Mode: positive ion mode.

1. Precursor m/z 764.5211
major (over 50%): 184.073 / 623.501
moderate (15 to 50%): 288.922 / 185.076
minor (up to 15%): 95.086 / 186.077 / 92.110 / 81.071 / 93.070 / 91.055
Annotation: Ion formula C43H75NO8P+; adduct and structure open. Eluted at 846 s.

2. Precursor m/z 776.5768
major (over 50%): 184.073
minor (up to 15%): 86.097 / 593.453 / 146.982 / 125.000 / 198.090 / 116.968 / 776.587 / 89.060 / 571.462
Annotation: Ion C42H83NO9P+, likely [M+H]+ of C42H82NO9P; structure open. Likely class: Glycerophospholipids. Eluted at 848 s.

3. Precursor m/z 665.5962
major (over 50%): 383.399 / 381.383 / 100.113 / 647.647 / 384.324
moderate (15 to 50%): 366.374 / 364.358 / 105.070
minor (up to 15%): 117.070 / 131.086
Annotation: Low-mass fragments fit 117.070 C9H9+, 105.070 C8H9+, 100.113 C6H14N+. Formula: undetermined. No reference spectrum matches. Eluted at 848 s.

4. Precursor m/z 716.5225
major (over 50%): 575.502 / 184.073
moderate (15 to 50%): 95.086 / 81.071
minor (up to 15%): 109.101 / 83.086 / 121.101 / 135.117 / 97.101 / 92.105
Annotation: Ion formula C39H75NO8P+; adduct and structure open. Eluted at 849 s.

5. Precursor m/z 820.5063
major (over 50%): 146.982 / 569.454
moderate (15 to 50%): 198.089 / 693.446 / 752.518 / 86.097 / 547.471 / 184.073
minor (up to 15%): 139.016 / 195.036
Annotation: Low-mass fragments fit 86.097 C5H12N+. Formula: undetermined. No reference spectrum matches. Eluted at 870 s.

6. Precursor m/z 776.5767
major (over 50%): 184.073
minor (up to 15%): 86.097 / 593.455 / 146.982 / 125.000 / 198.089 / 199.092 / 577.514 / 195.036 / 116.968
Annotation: Ion C42H83NO9P+, likely [M+H]+ of C42H82NO9P; structure open. Likely class: Glycerophospholipids. Eluted at 871 s.

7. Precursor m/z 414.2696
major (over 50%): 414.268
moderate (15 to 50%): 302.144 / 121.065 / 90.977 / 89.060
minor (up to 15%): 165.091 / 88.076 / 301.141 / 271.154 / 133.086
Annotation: Low-mass fragments fit 121.065 C8H9O+, 89.060 C4H9O2+, 88.076 C4H10NO+. Possible markers: 89.060 (polyethylene glycol unit). Formula: undetermined. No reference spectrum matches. Eluted at 881 s.

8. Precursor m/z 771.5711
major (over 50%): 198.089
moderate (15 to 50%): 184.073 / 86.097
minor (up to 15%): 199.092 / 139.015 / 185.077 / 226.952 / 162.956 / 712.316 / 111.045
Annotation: Best ion formula, uncertain: C43H81NO8P+. Eluted at 887 s.

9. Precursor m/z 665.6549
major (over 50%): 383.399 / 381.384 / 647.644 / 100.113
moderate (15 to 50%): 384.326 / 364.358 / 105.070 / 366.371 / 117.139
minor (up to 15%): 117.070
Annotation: Ion C42H85N2O3+, likely [M+H]+ of C42H84N2O3; structure open. Eluted at 895 s.

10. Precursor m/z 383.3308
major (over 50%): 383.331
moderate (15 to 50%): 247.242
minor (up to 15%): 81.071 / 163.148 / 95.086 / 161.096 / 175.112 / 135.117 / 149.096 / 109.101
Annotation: Ion formula C27H43O+; adduct and structure open. Eluted at 904 s.

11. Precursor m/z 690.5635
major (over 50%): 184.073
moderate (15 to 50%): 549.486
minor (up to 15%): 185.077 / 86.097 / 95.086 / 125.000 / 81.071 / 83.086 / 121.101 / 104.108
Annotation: Low-mass fragments fit 86.097 C5H12N+. Candidate ion formulas, none certain: C40H77NNaO6+ 0.09. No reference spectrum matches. Eluted at 917 s.

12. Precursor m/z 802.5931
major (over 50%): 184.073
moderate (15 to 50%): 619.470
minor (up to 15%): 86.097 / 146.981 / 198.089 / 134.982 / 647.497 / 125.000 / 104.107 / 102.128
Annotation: Likely the lipid PC 36:2;O (C44H84NO9P, [M+H]+). Eluted at 917 s.

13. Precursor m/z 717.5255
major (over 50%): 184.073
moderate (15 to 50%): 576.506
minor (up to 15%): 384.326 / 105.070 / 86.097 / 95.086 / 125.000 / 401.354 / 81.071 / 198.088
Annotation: Best ion formula, uncertain: C39H75NO8P+. What was isolated is the M+1 isotope of that ion. Eluted at 938 s.

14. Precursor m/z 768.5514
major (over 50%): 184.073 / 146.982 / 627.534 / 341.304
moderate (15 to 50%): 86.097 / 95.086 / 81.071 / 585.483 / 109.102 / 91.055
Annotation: Losses from the precursor: C2H8NO4P to 627.534. Best ion formula, uncertain: C43H79NO8P+. Likely class: Glycerophospholipids. Eluted at 969 s.

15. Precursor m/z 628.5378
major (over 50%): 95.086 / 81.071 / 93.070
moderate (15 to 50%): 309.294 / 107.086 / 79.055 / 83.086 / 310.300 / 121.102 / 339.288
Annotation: Low-mass fragments fit 95.086 C7H11+, 93.070 C7H9+, 81.071 C6H9+. Formula: undetermined. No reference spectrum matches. Eluted at 975 s.

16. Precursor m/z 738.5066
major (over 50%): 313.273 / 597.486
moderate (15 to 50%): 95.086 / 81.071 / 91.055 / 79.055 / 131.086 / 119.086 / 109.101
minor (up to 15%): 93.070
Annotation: Ion formula C41H73NO8P+; adduct and structure open. Eluted at 976 s.

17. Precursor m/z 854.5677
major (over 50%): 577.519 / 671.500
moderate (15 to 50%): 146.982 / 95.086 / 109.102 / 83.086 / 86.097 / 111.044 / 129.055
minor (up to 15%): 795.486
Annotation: Ion C48H82NNaO8P+, likely [M+Na]+ of C48H82NO8P; structure open. Likely class: Glycerophospholipids. A better scan would help confirm this. Eluted at 981 s.

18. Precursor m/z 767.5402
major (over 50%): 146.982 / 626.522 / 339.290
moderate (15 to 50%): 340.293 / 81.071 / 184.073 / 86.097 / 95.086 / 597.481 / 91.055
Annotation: Losses from the precursor: C2H8NO4P to 626.522. Low-mass fragments fit 95.086 C7H11+, 86.097 C5H12N+, 81.071 C6H9+. Formula: undetermined. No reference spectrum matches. Eluted at 987 s.

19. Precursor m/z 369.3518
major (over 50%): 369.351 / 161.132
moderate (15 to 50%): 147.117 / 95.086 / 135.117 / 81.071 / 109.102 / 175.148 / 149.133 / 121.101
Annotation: [M+H-2H2O]+ of C27H48O2; a weak lead is 5-beta-cholestan-3-beta,6-beta-diol, CC(C)CCCC(C)C1CCC2C3CC(O)C4CC(O)CCC4(C)C3CCC12C or something close to it. Eluted at 989 s.
Structure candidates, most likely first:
  Cholesterol, CC(C)CCCC(C)C1CCC2C3CC=C4CC(O)CCC4(C)C3CCC12C as [M+H-H2O]+ (0.30)
  5-beta-cholestan-3-beta,6-beta-diol, CC(C)CCCC(C)C1CCC2C3CC(O)C4CC(O)CCC4(C)C3CCC12C as [M+H-2H2O]+ (0.05)
  something else (0.65)

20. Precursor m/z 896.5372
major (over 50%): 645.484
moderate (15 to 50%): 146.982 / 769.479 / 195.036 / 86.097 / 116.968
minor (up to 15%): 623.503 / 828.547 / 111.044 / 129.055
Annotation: Low-mass fragments fit 111.044 C6H7O2+, 86.097 C5H12N+. Possible markers: 86.097 (leucine or isoleucine immonium). Formula: undetermined. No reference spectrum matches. Eluted at 991 s.

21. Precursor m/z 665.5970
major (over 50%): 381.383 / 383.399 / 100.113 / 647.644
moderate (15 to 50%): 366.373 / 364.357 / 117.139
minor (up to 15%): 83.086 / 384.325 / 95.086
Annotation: Low-mass fragments fit 117.139 C6H17N2+, 100.113 C6H14N+. Formula: undetermined. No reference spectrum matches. Eluted at 991 s.

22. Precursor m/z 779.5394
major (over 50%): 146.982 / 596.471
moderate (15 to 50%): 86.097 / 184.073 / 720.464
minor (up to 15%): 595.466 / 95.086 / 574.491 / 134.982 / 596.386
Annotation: Tentatively the lipid PC 34:3 (C42H78NO8P, [M+Na]+). What was isolated is the M+1 isotope of that ion. Eluted at 994 s.

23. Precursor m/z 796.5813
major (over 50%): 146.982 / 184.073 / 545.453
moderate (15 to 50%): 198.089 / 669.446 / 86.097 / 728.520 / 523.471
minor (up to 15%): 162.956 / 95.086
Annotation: Ion formula C45H83NO8P+; adduct and structure open. Eluted at 1009 s.

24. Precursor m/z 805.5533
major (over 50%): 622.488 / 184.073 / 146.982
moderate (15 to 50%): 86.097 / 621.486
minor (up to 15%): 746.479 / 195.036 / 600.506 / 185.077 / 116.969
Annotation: Low-mass fragments fit 86.097 C5H12N+. Formula: undetermined. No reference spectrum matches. Eluted at 1013 s.

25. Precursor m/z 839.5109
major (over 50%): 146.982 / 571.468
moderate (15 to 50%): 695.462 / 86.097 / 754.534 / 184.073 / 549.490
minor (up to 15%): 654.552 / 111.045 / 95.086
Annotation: Low-mass fragments fit 111.045 C6H7O2+, 95.086 C7H11+, 86.097 C5H12N+. Formula: undetermined. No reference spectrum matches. Eluted at 1023 s.

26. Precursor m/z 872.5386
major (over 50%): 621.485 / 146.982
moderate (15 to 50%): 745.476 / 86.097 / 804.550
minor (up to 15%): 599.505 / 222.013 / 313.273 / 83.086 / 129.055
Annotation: Low-mass fragments fit 86.097 C5H12N+, 83.086 C6H11+. Possible markers: 86.097 (leucine or isoleucine immonium). Formula: undetermined. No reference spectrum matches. Eluted at 1026 s.

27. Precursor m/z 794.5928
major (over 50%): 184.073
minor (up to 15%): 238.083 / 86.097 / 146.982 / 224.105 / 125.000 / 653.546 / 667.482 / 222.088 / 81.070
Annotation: Ion C42H85NO10P+, likely [M+H]+ of C42H84NO10P; structure open. Eluted at 1027 s.

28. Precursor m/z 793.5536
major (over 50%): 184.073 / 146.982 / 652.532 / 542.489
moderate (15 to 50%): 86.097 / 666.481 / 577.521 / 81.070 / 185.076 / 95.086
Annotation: Low-mass fragments fit 95.086 C7H11+, 86.097 C5H12N+, 81.070 C6H9+. Formula: undetermined. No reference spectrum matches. Eluted at 1028 s.

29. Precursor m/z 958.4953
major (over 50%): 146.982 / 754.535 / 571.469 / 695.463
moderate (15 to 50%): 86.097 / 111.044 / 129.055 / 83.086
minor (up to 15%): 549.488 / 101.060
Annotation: Low-mass fragments fit 129.055 C6H9O3+, 111.044 C6H7O2+, 86.097 C5H12N+. Possible markers: 86.097 (leucine or isoleucine immonium). Formula: undetermined. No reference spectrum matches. Eluted at 1041 s.

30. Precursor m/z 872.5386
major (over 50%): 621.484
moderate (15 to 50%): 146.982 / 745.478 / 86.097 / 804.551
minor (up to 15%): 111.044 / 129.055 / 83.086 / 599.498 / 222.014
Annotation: Low-mass fragments fit 129.055 C6H9O3+, 111.044 C6H7O2+, 86.097 C5H12N+. Formula: undetermined. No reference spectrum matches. Eluted at 1046 s.

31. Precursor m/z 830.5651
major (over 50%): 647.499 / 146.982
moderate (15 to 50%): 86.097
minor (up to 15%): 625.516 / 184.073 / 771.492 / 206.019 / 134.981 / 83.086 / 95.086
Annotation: Ion C46H82NNaO8P+, likely [M+Na]+ of C46H82NO8P; structure open. Eluted at 1046 s.

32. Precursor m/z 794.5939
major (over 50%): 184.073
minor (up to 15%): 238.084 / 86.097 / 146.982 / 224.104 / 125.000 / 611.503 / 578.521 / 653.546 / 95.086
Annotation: Ion C42H85NO10P+, likely [M+H]+ of C42H84NO10P; structure open. Eluted at 1055 s.

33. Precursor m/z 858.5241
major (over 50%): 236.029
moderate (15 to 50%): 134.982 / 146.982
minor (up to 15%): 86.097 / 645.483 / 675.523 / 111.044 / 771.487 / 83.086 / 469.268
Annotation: Low-mass fragments fit 111.044 C6H7O2+, 86.097 C5H12N+. Formula: undetermined. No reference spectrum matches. Eluted at 1081 s.

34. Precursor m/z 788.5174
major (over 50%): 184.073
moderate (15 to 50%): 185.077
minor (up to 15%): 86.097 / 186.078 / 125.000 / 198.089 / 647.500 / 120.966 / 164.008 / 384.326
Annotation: Best ion formula, uncertain: C43H76NNaO8P+. Another ion of the same compound would help confirm this. Eluted at 1081 s.

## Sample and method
Organism: Homo sapiens
Instrument: Exactive (Thermo Scientific)
Material: hepatoma cells
Strain: HepG2
Treatment: palmitate
Extract: chloroform/methanol
Title: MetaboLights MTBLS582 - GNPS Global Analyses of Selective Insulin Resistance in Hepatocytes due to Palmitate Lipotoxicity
